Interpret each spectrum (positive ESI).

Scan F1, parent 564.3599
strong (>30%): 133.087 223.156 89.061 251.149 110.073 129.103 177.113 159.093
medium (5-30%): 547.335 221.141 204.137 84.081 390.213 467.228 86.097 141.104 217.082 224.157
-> [M+NH4]+ of C24H50O13, probably dodecaethylene glycol, OCCOCCOCCOCCOCCOCCOCCOCCOCCOCCOCCOCCO. Confidence 0.78. Retention 3.3 min.
Peak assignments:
547.335 C24H51O13+ loss of NH3
251.149 C11H23O6+ (piece *COCCOCCOCCOCCOCCO)
223.156 C10H23O5+ (piece *CCOCCOCCOCCOCCO)
177.113 C8H17O4+ (piece *CCOCCOCCOCCO)
133.087 C6H13O3+ (piece *CCOCCOCCO)
89.061 C4H9O2+ (piece *CCOCCO)
Ranked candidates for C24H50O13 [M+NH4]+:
dodecaethylene glycol, OCCOCCOCCOCCOCCOCCOCCOCCOCCOCCOCCOCCO 0.78
not listed 0.22

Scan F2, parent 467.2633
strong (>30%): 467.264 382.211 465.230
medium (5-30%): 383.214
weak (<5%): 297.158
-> Likely formula C24H36N4O4 ([M+Na]+, ion C24H36N4NaO4+). This scan alone may not settle the call. Confidence 0.75. Retention 3.3 min.
Peak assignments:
467.264 C24H36N4NaO4+ (precursor)
382.211 C20H29N3NaO3+ loss of C4H7NO
Ranked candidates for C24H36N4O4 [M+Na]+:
CC(C)NC(=O)N1CCC(CC(=O)O)C(CCN2CC3CC(C2)c2cccc(=O)n2C3)C1 0.10
CCCNC(=O)N(C)CC1Oc2ncc(C3=CCCC3)cc2C(=O)N(C(C)CO)CC1C 0.04
not listed 0.86

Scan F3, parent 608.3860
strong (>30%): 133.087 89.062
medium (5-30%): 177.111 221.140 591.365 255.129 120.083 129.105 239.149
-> The ion is C26H58NO14+. This scan alone may not settle the call. Retention 3.4 min.

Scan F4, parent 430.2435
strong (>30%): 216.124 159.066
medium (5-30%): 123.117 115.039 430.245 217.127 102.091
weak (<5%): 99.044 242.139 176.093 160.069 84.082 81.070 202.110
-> [M+H]+ of C21H35NO8, probably COC(=O)CCC(=O)OCCN1C(C)(C)CC(OC(=O)CCC(=O)OC)CC1(C)C. Class: Carboxylic acids and derivatives. Confidence 0.78. Retention 3.4 min.
Peak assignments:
430.245 C21H36NO8+ (precursor)
242.139 C12H20NO4+
216.124 C10H18NO4+
159.066 C7H11O4+ (piece *CCOC(=O)CCC(=O)OC)
123.117 C9H15+
115.039 C5H7O3+ (piece *C(=O)CCC(=O)OC)
102.091 C5H12NO+
99.044 C5H7O2+
Ranked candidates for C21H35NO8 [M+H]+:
COC(=O)CCC(=O)OCCN1C(C)(C)CC(OC(=O)CCC(=O)OC)CC1(C)C 0.78
not listed 0.22

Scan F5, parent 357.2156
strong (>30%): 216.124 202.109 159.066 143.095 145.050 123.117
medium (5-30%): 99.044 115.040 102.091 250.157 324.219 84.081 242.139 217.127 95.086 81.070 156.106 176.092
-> Reads as magnesium adduct ion (MgC17H34N2O2Cl+). Confidence 0.51. Retention 3.4 min.

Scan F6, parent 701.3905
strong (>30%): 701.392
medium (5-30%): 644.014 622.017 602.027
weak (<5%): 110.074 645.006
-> Ion formula probably C30H62NaO16+. Another ion of the same compound would help confirm this. Retention 3.5 min.

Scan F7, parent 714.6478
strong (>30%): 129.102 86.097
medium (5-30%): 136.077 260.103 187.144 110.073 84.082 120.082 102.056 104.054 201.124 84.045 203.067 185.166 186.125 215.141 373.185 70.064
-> By mass alone: 120.082 C8H10N+, 102.056 C4H8NO2+, 86.097 C5H12N+, 84.045 C4H6NO+. Retention 3.9 min.

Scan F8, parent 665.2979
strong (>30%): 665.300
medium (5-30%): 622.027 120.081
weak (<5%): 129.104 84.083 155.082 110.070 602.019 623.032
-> By mass alone: 155.082 C7H11N2O2+, 120.081 C8H10N+. Retention 4.0 min.

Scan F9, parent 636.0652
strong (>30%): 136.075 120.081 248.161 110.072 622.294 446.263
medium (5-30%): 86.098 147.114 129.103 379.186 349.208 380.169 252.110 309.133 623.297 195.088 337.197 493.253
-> By mass alone: 129.103 C6H13N2O+, 120.081 C8H10N+. Retention 4.0 min.

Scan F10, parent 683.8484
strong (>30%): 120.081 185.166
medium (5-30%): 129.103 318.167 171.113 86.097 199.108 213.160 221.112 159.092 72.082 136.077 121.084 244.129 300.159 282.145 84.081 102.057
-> By mass alone: 171.113 C8H15N2O2+, 159.092 C10H11N2+, 136.077 C8H10NO+, 129.103 C6H13N2O+, 120.081 C8H10N+, 86.097 C5H12N+, 84.081 C5H10N+, 72.082 C4H10N+. Retention 4.1 min.

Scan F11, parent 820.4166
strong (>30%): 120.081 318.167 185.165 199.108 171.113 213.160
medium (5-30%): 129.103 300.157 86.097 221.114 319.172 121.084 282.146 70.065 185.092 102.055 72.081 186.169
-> By mass alone: 129.103 C6H13N2O+, 120.081 C8H10N+, 102.055 C4H8NO2+, 86.097 C5H12N+, 72.081 C4H10N+, 70.065 C4H8N+. Retention 4.1 min.

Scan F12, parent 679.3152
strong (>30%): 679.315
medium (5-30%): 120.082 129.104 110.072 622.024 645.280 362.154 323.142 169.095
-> By mass alone: 120.082 C8H10N+, 110.072 C5H8N3+. Retention 4.2 min.

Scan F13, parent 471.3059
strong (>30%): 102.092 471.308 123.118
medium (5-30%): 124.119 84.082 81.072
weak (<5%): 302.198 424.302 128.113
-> Likely formula C24H42N2O7 ([M+H]+, ion C24H43N2O7+). Confidence 0.79. Retention 4.6 min.
Peak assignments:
471.308 C24H43N2O7+ (precursor)
302.198 C15H28NO5+
123.118 C9H15+
102.092 C5H12NO+
84.082 C5H10N+

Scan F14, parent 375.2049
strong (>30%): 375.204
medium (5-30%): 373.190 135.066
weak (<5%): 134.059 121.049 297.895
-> The ion is C22H28N2NaO2+. Another ion of the same compound would help confirm this. Retention 4.7 min.

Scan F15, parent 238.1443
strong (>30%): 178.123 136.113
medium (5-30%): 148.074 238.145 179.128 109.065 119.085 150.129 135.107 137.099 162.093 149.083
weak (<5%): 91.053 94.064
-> Likely formula C13H19NO3 ([M+H]+, ion C13H20NO3+). This scan alone may not settle the call. Confidence 0.83. Retention 4.9 min.
Peak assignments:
238.145 C13H20NO3+ (precursor)
178.123 C11H16NO+ loss of C2H4O2
150.129 C10H16N+ loss of C3H4O3
136.113 C9H14N+
119.085 C9H11+
109.065 C7H9O+

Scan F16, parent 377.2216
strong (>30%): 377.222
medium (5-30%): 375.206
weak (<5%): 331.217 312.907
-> Ion formula probably C22H30N2NaO2+. Retention 5.0 min.

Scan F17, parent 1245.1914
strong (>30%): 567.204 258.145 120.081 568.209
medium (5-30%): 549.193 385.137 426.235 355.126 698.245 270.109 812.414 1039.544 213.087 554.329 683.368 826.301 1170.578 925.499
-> By mass alone: 120.081 C8H10N+. Retention 5.0 min.

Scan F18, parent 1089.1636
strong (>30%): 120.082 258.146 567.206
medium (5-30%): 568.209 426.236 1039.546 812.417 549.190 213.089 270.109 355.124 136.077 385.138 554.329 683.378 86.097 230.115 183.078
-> By mass alone: 136.077 C8H10NO+, 120.082 C8H10N+, 86.097 C5H12N+. Retention 5.0 min.

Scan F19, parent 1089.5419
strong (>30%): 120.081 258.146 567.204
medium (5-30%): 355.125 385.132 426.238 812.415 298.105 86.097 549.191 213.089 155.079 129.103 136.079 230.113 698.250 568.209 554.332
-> By mass alone: 129.103 C6H13N2O+, 120.081 C8H10N+, 86.097 C5H12N+. Retention 5.0 min.

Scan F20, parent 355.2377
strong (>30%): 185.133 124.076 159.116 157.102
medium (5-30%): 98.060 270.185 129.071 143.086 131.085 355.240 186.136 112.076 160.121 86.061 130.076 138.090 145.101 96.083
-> Ion formula probably C22H31N2O2+. Confidence 0.77. Retention 5.1 min.
Peak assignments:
355.240 C22H31N2O2+ (precursor)
185.133 C14H17+
157.102 C12H13+
145.101 C11H13+
143.086 C11H11+
129.071 C10H9+
124.076 C7H10NO+
112.076 C6H10NO+
98.060 C5H8NO+
86.061 C4H8NO+

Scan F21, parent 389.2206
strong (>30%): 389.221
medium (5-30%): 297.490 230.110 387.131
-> Ion formula probably C23H30N2NaO2+. This scan alone may not settle the call. Retention 5.3 min.

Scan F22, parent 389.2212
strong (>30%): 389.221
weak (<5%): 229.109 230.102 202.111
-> Ion formula probably C23H30N2NaO2+. Confidence 0.54. Retention 5.4 min.
Peak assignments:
389.221 C23H30N2NaO2+ (precursor)
229.109 C12H16NNaO2+•
202.111 C12H14N2O+•

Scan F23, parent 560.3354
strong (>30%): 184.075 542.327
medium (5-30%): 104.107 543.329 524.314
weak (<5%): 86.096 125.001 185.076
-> Probably LPC 20:4;O, C28H50NO8P, as [M+H]+. Confidence 0.81. Retention 5.4 min.
Peak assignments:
542.327 C28H49NO7P+ loss of H2O
524.314 C28H47NO6P+ loss of 2 H2O
184.075 C5H15NO4P+
104.107 C5H14NO+

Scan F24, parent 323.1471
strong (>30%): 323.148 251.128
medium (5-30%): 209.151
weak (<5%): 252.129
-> Ion formula probably C15H24NaO6+. Confidence 0.57. Retention 5.5 min.
Peak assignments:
323.148 C15H24NaO6+ (precursor)
251.128 C14H19O4+ loss of CH5NaO2
209.151 C11H22NaO2+
Ranked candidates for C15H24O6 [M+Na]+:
2-[2-(2-prop-2-enoyloxypropoxy)propoxy]propyl prop-2-enoate, C=CC(=O)OCC(C)OCC(C)OCC(C)OC(=O)C=C 0.16
C=CC(=O)OC(C)COCC(C)OCC(C)OC(=O)C=C 0.03
not listed 0.81

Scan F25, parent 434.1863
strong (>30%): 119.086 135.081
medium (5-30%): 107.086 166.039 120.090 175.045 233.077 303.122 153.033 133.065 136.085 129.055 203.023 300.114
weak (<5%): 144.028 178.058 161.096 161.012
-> By mass alone: 135.081 C9H11O+, 119.086 C9H11+, 107.086 C8H11+. Retention 5.7 min.

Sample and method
Source: Mus musculus
Instrument: impact
Preparation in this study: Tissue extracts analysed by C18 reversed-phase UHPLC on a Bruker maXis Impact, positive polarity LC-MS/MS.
Sample: treatment: Trichomonas colonization; method: C18 RP-UHPLC positive maXis Impact; material: vagina
